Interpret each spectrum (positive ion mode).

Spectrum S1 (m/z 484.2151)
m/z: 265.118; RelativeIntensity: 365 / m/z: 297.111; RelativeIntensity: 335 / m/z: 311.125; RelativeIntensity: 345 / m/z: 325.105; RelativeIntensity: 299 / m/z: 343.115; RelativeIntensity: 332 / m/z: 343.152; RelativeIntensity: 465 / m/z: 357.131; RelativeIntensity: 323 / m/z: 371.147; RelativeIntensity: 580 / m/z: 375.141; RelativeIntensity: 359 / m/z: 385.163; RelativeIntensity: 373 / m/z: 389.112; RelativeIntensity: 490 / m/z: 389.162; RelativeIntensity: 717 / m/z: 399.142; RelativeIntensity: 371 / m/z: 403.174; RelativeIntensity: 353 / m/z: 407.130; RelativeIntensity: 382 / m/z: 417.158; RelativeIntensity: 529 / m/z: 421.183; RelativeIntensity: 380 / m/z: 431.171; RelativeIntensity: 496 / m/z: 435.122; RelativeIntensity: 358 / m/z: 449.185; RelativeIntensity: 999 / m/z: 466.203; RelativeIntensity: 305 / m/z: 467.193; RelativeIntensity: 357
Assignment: Composition C23H34NO10+; not identified further. tR 330 s.

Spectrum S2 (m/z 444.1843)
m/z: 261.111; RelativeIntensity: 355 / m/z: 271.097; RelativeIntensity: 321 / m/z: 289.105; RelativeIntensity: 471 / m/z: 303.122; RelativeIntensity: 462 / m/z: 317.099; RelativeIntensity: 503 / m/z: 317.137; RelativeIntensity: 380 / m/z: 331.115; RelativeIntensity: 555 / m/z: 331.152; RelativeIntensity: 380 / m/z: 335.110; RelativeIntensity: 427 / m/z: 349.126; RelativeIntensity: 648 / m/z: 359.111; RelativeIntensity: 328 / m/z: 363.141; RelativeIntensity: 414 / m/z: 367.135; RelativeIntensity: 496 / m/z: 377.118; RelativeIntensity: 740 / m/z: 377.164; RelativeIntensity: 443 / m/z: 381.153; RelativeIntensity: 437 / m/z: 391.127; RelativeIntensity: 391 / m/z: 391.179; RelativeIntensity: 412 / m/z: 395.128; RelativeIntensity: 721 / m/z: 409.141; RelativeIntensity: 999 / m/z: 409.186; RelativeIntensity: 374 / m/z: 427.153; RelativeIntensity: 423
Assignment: C20H30NO10+; most likely C20H26O10 as [M+NH4]+. No structure assigned. tR 335 s.
Annotated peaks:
- 261.111 = C15H17O4+
- 303.122 = C17H19O5+
- 317.099 = C17H17O6+
- 317.137 = C18H21O5+
- 331.115 = C18H19O6+
- 331.152 = C19H23O5+
- 335.110 = C17H19O7+
- 349.126 = C18H21O7+ (C2H9NO3 lost)
- 359.111 = C19H19O7+ (CH11NO3 lost)
- 363.141 = C19H23O7+ (CH7NO3 lost)
- 381.153 = C19H25O8+ (CH5NO2 lost)

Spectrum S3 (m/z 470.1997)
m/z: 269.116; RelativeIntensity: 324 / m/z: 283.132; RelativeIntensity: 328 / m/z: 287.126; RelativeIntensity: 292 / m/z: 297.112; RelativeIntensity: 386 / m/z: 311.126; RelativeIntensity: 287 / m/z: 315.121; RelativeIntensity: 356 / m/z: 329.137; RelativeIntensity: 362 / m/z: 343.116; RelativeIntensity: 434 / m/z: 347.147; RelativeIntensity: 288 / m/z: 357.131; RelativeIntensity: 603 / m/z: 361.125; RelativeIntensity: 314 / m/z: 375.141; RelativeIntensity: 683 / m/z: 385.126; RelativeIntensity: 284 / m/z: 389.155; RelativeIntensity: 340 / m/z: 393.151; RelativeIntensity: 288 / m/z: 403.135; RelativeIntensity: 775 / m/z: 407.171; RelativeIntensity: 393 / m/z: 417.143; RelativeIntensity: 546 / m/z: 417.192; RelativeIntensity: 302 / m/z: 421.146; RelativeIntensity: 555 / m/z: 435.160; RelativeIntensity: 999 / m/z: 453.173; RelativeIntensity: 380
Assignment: C22H32NO10+; most likely C22H28O10 as [M+NH4]+. No structure assigned. tR 335 s.
Annotated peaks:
- 287.126 = C17H19O4+
- 311.126 = C19H19O4+
- 329.137 = C19H21O5+
- 343.116 = C19H19O6+
- 347.147 = C19H23O6+
- 357.131 = C20H21O6+
- 361.125 = C19H21O7+
- 375.141 = C20H23O7+ (C2H9NO3 lost)
- 385.126 = C21H21O7+ (CH11NO3 lost)
- 421.146 = C21H25O9+ (CH7NO lost)
- 453.173 = C22H29O10+ (NH3 lost)

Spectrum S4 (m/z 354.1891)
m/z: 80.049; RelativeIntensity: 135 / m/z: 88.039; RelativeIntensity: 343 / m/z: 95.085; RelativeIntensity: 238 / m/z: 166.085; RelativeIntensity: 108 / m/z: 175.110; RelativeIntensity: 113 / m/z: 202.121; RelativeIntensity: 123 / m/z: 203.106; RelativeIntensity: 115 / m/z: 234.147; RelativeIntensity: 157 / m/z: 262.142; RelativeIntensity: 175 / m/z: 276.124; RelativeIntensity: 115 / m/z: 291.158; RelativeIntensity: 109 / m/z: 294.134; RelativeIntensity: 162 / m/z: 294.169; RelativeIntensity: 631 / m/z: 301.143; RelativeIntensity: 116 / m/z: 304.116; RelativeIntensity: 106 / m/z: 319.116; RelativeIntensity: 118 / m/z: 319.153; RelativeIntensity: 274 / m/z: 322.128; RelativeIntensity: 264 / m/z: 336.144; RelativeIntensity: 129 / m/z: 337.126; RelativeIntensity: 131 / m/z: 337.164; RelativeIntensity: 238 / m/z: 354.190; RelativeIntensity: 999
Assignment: C18H28NO6+; most likely C18H27NO6 as [M+H]+. No structure assigned. tR 333 s.
Annotated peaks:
- 80.049 = C5H6N+
- 88.039 = C3H6NO2+
- 95.085 = C7H11+
- 166.085 = C9H12NO2+
- 175.110 = C12H15O+
- 202.121 = C13H16NO+
- 203.106 = C13H15O2+
- 234.147 = C14H20NO2+
- 262.142 = C15H20NO3+ (C3H8O3 lost)
- 291.158 = C17H23O4+ (CH5NO2 lost)
- 301.143 = C18H21O4+ (2 H2O + NH3 lost)
- 319.153 = C18H23O5+ (H2O + NH3 lost)
- 354.190 = C18H28NO6+ (precursor)

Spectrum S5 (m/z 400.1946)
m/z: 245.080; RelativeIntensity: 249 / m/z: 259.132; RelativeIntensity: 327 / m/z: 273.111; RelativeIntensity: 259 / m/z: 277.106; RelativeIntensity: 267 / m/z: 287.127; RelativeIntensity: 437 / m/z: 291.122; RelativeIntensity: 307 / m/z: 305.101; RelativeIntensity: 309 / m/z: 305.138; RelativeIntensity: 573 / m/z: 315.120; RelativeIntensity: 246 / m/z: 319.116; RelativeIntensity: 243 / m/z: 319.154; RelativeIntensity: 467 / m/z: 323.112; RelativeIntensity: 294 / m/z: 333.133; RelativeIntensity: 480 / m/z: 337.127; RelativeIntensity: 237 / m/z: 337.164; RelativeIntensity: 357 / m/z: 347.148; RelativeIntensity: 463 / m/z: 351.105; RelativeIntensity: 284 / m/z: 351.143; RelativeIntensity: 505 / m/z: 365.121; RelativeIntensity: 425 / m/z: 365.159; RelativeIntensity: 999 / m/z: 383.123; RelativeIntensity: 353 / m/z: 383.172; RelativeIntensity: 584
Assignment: C19H30NO8+; most likely C19H26O8 as [M+NH4]+. No structure assigned. tR 331 s.

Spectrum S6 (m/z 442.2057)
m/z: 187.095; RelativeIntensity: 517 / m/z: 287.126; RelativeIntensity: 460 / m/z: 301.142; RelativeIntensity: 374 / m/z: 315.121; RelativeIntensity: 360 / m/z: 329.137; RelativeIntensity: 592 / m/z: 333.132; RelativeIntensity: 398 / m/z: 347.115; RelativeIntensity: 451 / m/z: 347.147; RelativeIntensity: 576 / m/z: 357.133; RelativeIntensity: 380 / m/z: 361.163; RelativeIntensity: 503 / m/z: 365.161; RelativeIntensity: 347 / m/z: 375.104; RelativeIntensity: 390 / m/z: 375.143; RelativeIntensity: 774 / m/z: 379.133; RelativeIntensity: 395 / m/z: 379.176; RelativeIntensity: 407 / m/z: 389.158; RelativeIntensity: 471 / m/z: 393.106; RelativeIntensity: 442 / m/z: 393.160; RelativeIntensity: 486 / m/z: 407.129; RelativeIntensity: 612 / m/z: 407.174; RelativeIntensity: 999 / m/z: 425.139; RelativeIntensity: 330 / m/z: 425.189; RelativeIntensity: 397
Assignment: Composition C21H32NO9+; not identified further. This scan alone may not settle the call. tR 329 s.

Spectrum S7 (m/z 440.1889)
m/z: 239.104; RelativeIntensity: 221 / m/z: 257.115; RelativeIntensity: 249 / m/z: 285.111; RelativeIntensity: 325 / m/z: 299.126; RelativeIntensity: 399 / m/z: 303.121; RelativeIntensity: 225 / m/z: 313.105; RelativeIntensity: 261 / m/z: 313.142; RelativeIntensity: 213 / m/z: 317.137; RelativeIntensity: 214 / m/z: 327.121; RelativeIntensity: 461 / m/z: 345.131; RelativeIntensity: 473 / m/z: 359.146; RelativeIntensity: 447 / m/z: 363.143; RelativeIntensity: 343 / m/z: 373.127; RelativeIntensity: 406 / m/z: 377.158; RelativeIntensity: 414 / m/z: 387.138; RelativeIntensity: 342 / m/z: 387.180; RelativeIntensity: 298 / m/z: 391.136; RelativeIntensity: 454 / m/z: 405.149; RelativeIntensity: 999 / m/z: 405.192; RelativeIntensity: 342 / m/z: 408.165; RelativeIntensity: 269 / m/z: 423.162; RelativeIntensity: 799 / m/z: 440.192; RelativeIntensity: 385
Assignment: C21H30NO9+; most likely C21H26O9 as [M+NH4]+. No structure assigned. This scan alone may not settle the call. tR 330 s.
Annotated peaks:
- 239.104 = C16H15O2+
- 257.115 = C16H17O3+
- 299.126 = C18H19O4+
- 303.121 = C17H19O5+
- 313.105 = C18H17O5+
- 313.142 = C19H21O4+
- 317.137 = C18H21O5+
- 327.121 = C19H19O5+
- 345.131 = C19H21O6+ (C2H9NO3 lost)
- 359.146 = C20H23O6+ (CH7NO3 lost)
- 363.143 = C19H23O7+ (C2H7NO2 lost)
- 373.127 = C20H21O7+ (CH9NO2 lost)
- 377.158 = C20H25O7+ (CH5NO2 lost)
- 391.136 = C20H23O8+ (CH7NO lost)
- 423.162 = C21H27O9+ (NH3 lost)
- 440.192 = C21H30NO9+ (precursor)

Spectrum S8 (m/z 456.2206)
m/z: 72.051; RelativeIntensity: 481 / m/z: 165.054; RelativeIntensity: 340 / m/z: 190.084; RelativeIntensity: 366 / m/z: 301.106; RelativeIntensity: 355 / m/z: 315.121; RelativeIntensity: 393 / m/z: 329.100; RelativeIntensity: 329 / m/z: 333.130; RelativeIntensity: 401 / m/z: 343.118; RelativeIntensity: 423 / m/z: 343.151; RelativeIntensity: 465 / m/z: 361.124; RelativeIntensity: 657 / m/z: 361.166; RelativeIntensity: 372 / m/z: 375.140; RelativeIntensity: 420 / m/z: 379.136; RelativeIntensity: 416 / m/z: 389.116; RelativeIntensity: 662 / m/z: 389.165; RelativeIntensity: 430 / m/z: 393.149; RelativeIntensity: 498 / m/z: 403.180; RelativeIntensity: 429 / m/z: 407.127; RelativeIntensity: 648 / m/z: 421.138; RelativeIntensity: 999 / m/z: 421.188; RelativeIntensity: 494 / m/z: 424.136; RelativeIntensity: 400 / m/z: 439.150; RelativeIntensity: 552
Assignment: Composition C22H34NO9+; not identified further. Some main peaks are unassigned, so the spectrum may be mixed. tR 335 s.

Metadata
Source given for the study: environmental samples
Material: algae extract 5% in marine DOM
Method: laboratory 30
Extract: PPL solid-phase extraction
Project: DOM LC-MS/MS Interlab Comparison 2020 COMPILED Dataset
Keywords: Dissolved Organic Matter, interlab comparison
